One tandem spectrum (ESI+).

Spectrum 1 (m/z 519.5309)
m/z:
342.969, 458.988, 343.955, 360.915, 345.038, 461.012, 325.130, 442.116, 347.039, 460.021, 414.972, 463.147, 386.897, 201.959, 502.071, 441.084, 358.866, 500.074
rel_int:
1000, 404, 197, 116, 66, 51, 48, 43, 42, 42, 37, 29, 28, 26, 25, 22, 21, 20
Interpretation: Likely inorganic or metal-containing ion. Retention 6.3 min.

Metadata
Organism: Fungi
Acquired on: amaZon X
Study design: Crude extracts of many fungal strains isolated from plant root endosphere were profiled by UPLC-ESI-MS/MS for chemotaxonomy. Each run is a different strain in pure culture.
Preparation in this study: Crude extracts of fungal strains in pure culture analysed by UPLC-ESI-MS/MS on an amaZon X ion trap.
Setting: root endosphere isolate
Method: UPLC-ESI-MS/MS, amaZon X
Material: crude extract of pure fungal culture
Data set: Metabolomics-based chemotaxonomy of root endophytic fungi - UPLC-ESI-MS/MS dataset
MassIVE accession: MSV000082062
